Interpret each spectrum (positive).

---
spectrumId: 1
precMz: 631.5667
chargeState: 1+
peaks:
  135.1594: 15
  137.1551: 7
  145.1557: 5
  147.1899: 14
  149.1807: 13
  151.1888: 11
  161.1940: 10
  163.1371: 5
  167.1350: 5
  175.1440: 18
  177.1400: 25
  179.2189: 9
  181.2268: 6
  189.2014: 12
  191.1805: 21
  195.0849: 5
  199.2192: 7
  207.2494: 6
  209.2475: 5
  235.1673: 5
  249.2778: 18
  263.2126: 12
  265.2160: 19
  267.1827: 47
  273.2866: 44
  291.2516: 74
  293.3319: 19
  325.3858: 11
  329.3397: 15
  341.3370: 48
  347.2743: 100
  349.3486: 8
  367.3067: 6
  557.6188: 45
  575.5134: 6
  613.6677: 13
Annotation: Ion formula probably C41H75O4+. This scan alone may not settle the call. Some main peaks are unassigned, so the spectrum may be mixed. Observed at 1162 s.

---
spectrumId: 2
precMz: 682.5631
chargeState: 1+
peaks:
  252.2700: 11  # C17H34N+
  264.2699: 100  # C18H34N+
  282.2806: 11  # C18H36NO+
  504.5164: 4  # C34H66NO+
  520.5114: 4  # C34H66NO2+
Annotation: Probably HexCer 34:1;O2, C40H77NO8, as [M+H-H2O]+. (p = 0.81). Observed at 1163 s.

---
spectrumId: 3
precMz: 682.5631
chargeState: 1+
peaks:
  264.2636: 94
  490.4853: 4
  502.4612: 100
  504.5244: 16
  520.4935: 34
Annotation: Ion formula C40H76NO7+; adduct and structure open. This scan alone may not settle the call. Observed at 1163 s.

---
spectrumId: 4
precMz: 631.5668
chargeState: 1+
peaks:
  91.0544: 4  # C7H7+
  93.0700: 8  # C7H9+
  95.0858: 66  # C7H11+
  97.0651: 3  # C6H9O+
  97.1014: 24  # C7H13+
  105.0703: 4  # C8H9+
  107.0859: 8  # C8H11+
  109.1015: 47  # C8H13+
  111.1172: 12  # C8H15+
  113.0964: 6  # C7H13O+
  119.0860: 6  # C9H11+
  121.1015: 13  # C9H13+
  123.1172: 26  # C9H15+
  125.1331: 3  # C9H17+
  133.1017: 7  # C10H13+
  135.1173: 9  # C10H15+
  137.1329: 9  # C10H17+
  139.1122: 7  # C9H15O+
  147.1173: 7  # C11H15+
  149.1330: 5  # C11H17+
  151.1487: 4  # C11H19+
  161.1329: 7  # C12H17+
  163.1490: 3  # C12H19+
  165.1643: 6  # C12H21+
  175.1488: 5  # C13H19+
  191.1801: 4  # C14H23+
  249.2590: 3  # C18H33+
  267.2693: 8  # C18H35O+
  273.2589: 8  # C20H33+
  291.2694: 9  # C20H35O+
  341.3049: 4  # C21H41O3+
  631.5677: 100  # precursor
Annotation: C41H75O4+; most likely C41H76O5 as [M+H-H2O]+. No structure assigned. Class: Glycerolipids. (p = 0.89). Observed at 1170 s.

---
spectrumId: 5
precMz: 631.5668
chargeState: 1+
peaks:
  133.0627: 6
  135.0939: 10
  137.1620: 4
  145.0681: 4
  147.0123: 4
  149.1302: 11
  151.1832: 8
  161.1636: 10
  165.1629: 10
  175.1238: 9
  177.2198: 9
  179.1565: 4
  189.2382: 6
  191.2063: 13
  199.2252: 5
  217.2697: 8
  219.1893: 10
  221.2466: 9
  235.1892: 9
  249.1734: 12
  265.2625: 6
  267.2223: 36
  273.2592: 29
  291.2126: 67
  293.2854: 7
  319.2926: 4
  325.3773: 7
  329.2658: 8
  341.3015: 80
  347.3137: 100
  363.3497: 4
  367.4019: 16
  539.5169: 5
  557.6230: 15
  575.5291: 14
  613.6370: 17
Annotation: Ion formula probably C41H75O4+. Observed at 1170 s.

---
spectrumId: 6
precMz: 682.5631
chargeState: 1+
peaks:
  264.2953: 92
  490.5060: 5
  502.4736: 100  # C34H62O2+•
  504.5710: 18
  520.4866: 30
Annotation: Probably HexCer 34:1;O2, C40H77NO8, as [M+H-H2O]+. This scan alone may not settle the call. (p = 0.75). Observed at 1171 s.

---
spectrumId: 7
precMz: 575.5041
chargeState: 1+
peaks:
  121.1394: 17
  135.0948: 24
  137.1724: 7
  149.1221: 15
  151.1517: 9
  163.1093: 6
  177.1651: 8  # C13H21+
  179.1951: 4
  219.2537: 26
  237.1848: 80  # C15H25O2+
  238.2716: 5
  247.1910: 30  # C13H27O4+
  265.2165: 100  # C17H29O2+
  266.2525: 7
  293.2588: 18
  303.2414: 4
  321.2960: 15
  501.5097: 29
  556.7999: 5
  557.8919: 7
  575.5074: 18  # precursor
Annotation: Ion formula probably C37H67O4+. (p = 0.54). Observed at 1177 s.

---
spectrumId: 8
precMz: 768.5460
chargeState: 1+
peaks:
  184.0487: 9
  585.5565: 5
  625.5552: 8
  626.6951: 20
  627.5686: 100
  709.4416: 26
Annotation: Ion formula C43H77NO8P+; adduct and structure open. What was isolated is the M+2 isotope of that ion. (p = 0.91). Observed at 1182 s.

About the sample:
Source: Homo sapiens
Acquired on: LTQ Orbitrap Velos
Preparation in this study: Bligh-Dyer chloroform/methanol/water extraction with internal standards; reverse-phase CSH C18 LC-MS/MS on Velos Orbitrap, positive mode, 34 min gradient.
Strain: HEK293T-ACE2
Time: 24 h
Treatment: mock infection
Material: cells
Dataset: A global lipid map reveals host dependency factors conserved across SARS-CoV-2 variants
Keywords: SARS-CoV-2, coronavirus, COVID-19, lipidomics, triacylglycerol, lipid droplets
